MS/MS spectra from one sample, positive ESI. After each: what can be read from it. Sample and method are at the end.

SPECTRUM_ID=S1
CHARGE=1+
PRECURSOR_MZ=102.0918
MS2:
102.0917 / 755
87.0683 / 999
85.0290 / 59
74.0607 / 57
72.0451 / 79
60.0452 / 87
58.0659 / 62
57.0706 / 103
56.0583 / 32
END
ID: Tentative composition C5H12NO+. Retention time: 12 s.
Assigned peaks: 57.0706: C4H9+ (CH3NO lost); 58.0659: C3H8N+ (C2H4O lost); 60.0452: C2H6NO+ (C3H6 lost); 72.0451: C3H6NO+ (C2H6 lost); 74.0607: C3H8NO+ (C2H4 lost); 102.0917: C5H12NO+ (precursor)

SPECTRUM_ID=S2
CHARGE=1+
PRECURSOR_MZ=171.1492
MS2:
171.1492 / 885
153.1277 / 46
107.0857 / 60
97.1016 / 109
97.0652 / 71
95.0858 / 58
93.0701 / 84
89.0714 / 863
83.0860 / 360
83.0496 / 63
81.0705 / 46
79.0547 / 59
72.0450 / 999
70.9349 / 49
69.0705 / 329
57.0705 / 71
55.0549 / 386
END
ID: Ion C9H19N2O+, likely [M+H]+ of C9H18N2O; structure open. Retention time: 13 s.
Ranked candidates for C9H18N2O [M+H]+: 3-Cyclohexyl-1,1-dimethylurea, CN(C)C(=O)NC1CCCCC1 0.24; none of these 0.76
Assigned peaks: 55.0549: C4H7+; 57.0705: C4H9+; 69.0705: C5H9+; 72.0450: C3H6NO+ (C6H13N lost); 79.0547: C6H7+ (C3H12N2O lost); 81.0705: C6H9+ (C3H10N2O lost); 83.0496: C5H7O+ (C4H12N2 lost); 83.0860: C6H11+ (C3H8N2O lost); 89.0714: C3H9N2O+ (C6H10 lost); 93.0701: C7H9+ (C2H10N2O lost); 95.0858: C7H11+ (C2H8N2O lost); 97.0652: C6H9O+ (C3H10N2 lost); 97.1016: C7H13+ (C2H6N2O lost); 107.0857: C8H11+ (CH8N2O lost); 171.1492: C9H19N2O+ (precursor)

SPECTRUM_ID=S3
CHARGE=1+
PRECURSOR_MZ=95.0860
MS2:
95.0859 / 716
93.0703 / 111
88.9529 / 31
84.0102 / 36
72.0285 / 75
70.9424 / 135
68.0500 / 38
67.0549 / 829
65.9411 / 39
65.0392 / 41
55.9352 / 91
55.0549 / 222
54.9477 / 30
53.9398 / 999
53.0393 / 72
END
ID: Ion formula C7H11+; adduct and structure open. This scan alone may not settle the call. Retention time: 13 s.

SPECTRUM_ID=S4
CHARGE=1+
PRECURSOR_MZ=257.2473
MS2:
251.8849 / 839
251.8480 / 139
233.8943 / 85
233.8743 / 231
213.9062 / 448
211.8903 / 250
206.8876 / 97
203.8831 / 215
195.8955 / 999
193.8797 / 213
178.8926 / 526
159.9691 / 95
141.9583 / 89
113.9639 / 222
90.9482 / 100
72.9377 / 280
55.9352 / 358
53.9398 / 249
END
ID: Likely inorganic or metal-containing ion. Retention time: 13 s.

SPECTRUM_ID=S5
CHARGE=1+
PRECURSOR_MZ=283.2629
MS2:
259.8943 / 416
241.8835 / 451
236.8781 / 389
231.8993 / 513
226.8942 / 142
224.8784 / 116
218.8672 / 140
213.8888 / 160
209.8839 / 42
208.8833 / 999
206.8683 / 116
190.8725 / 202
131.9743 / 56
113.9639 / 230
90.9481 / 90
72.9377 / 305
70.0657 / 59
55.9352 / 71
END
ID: Likely inorganic or metal-containing ion. Retention time: 14 s.

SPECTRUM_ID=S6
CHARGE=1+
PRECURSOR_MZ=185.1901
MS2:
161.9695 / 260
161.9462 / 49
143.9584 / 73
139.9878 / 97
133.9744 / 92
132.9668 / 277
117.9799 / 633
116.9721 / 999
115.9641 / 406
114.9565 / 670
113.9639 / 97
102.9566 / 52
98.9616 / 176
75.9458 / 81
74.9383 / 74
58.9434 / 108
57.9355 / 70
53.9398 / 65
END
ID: Likely inorganic or metal-containing ion. Retention time: 14 s.

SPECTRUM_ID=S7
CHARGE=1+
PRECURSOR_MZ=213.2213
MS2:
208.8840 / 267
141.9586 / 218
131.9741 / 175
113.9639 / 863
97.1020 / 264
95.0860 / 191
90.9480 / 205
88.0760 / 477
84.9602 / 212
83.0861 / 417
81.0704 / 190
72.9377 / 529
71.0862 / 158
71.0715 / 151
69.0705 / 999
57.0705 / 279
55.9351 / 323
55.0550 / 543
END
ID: Ion C14H29O+, likely [M+H]+ of C14H28O; structure open. Retention time: 14 s.

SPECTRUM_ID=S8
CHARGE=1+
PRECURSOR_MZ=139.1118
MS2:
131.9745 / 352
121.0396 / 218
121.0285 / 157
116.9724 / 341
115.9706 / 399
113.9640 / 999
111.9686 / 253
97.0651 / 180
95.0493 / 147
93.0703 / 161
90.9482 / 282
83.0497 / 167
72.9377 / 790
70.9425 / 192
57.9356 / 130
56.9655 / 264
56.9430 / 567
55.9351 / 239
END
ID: Tentative composition C9H15O+. Much of the strong signal is not assigned to this ion. Retention time: 14 s.

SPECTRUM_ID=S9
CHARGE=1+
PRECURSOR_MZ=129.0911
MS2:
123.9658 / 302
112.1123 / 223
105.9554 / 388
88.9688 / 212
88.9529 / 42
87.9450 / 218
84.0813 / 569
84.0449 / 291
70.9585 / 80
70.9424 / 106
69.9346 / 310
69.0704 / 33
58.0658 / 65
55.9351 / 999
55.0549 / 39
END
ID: Low-mass fragments fit 84.0813 C5H10N+, 84.0449 C4H6NO+, 58.0658 C3H8N+. Retention time: 14 s.

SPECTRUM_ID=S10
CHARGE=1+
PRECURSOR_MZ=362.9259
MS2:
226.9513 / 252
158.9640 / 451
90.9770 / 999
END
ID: Likely inorganic or metal-containing ion. Retention time: 16 s.

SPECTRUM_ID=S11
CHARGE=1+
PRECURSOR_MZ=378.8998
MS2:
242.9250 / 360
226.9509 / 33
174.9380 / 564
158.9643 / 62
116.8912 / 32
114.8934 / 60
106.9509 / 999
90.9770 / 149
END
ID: Likely inorganic or metal-containing ion. Retention time: 16 s.

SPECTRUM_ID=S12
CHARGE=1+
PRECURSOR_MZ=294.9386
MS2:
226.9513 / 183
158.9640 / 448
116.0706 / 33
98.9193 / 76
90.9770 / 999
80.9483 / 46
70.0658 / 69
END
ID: Likely inorganic or metal-containing ion. Retention time: 16 s.

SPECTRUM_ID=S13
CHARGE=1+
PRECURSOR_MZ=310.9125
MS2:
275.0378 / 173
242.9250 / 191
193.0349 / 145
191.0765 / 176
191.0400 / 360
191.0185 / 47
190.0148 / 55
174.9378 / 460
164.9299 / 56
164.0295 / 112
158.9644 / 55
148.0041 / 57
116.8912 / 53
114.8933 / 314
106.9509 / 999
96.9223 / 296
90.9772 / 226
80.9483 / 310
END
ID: Likely inorganic or metal-containing ion. Retention time: 17 s.

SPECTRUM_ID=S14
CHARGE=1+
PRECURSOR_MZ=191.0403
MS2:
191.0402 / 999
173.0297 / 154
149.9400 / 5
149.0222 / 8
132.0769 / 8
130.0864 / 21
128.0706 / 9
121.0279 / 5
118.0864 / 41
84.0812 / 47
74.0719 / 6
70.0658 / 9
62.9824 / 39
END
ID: Neutral losses: H2O to 173.0297. Retention time: 17 s.

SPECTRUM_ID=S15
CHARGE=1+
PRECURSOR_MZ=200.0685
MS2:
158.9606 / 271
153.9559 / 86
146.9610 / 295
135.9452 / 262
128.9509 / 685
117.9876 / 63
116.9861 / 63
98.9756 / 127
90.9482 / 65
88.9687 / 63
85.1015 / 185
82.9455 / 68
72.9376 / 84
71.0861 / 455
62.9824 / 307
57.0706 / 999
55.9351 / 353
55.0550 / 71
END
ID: Ion formula C7H15KNO3+; adduct and structure open. Another ion of the same compound would help confirm this. Retention time: 18 s.

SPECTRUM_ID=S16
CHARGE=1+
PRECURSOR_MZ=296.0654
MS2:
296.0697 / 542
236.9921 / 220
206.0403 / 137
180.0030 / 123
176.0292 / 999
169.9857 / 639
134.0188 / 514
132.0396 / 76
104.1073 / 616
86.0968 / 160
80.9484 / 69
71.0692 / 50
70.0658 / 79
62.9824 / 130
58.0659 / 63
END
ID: Neutral losses: C3H9N to 236.9921. Low-mass fragments fit 104.1073 C5H14NO+, 86.0968 C5H12N+, 70.0658 C4H8N+, 58.0659 C3H8N+. Retention time: 18 s.

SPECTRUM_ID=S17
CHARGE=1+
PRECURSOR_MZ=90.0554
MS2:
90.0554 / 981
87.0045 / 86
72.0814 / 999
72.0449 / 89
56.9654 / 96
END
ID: Ion formula C3H8NO2+; adduct and structure open. Retention time: 19 s.

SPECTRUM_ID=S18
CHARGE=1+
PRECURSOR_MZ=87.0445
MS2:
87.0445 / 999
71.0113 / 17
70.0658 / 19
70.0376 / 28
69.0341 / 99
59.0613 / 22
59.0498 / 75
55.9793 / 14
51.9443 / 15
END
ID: Neutral losses: H2O to 69.0341, CO to 59.0498. Low-mass fragments fit 69.0341 C4H5O+, 59.0498 C3H7O+. Retention time: 20 s.

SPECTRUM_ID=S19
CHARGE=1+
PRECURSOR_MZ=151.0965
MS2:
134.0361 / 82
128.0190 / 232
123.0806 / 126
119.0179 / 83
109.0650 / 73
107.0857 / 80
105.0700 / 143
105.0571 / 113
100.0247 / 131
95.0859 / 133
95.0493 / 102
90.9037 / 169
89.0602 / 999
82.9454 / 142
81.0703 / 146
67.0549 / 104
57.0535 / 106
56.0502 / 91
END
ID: Ion formula C6H15O4+; adduct and structure open. Retention time: 21 s.

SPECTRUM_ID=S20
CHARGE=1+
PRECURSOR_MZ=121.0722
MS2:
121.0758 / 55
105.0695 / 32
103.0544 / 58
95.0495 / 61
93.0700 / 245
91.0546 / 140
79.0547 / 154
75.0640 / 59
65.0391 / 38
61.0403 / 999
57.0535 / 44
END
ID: Tentative composition C2H9N4O2+. Retention time: 22 s.

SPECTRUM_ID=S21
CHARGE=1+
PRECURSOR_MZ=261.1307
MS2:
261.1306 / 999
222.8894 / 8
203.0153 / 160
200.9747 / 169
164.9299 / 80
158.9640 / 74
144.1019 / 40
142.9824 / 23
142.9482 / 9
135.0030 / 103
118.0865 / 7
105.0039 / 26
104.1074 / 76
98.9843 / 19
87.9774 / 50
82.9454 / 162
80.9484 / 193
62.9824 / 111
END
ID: Ion formula C10H22NaO6+; adduct and structure open. Another ion of the same compound would help confirm this. Retention time: 22 s.

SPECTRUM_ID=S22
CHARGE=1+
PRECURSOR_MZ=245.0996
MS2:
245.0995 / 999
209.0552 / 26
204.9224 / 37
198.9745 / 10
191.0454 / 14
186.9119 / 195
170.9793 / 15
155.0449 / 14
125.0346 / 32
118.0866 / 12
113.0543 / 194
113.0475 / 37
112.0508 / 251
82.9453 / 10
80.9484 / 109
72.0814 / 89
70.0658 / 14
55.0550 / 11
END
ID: Tentative composition C9H18NaO6+. Another ion of the same compound would help confirm this. Retention time: 22 s.

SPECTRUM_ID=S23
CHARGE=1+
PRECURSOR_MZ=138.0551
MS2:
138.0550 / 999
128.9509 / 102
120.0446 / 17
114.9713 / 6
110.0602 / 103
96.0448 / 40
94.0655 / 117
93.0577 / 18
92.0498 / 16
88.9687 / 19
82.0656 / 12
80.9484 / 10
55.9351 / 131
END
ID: Ion formula C7H8NO2+; adduct and structure open. Retention time: 23 s.
Assigned peaks: 82.0656: C5H8N+ (C2O2 lost); 92.0498: C6H6N+ (CH2O2 lost); 93.0577: C6H7N+•; 94.0655: C6H8N+ (CO2 lost); 96.0448: C5H6NO+ (C2H2O lost); 110.0602: C6H8NO+ (CO lost); 120.0446: C7H6NO+ (H2O lost); 138.0550: C7H8NO2+ (precursor)

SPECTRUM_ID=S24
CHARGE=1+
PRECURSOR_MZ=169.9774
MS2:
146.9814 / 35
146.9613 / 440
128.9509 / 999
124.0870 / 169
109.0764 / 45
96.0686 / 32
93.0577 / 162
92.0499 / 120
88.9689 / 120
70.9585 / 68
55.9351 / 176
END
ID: Likely inorganic or metal-containing ion. Retention time: 23 s.

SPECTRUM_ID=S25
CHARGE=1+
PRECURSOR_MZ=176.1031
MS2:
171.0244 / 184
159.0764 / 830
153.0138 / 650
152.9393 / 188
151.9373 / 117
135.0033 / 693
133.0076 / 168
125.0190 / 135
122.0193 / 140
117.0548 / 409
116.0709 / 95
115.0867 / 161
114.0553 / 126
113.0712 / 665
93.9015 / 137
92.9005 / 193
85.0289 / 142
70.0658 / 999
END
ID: [M+H]+ of C6H13N3O3; best candidate, uncertain: Citrulline, NC(=O)NCCCC(N)C(=O)O. Likely class: Carboxylic acids and derivatives. Retention time: 24 s.
Ranked candidates for C6H13N3O3 [M+H]+: Citrulline, NC(=O)NCCCC(N)C(=O)O 0.53; none of these 0.47
Assigned peaks: 70.0658: C4H8N+; 85.0289: C4H5O2+ (C2H9N3O lost); 113.0712: C5H9N2O+ (CH5NO2 lost); 114.0553: C5H8NO2+ (CH6N2O lost); 115.0867: C5H11N2O+ (CH3NO2 lost); 116.0709: C5H10NO2+ (CH4N2O lost); 117.0548: C5H9O3+ (CH5N3 lost); 159.0764: C6H11N2O3+ (NH3 lost)

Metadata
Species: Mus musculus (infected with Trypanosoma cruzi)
MS platform: Q Exactive
Preparation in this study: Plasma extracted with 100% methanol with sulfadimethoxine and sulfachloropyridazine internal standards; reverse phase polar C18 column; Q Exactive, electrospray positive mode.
Health: acute Chagas disease
Material: blood plasma
Treatment: vehicle
Method: polar C18, positive mode, Q Exactive
Extract: methanol (100%)
Latitude and longitude as deposited: 35.19 N, 97.44 W
Title: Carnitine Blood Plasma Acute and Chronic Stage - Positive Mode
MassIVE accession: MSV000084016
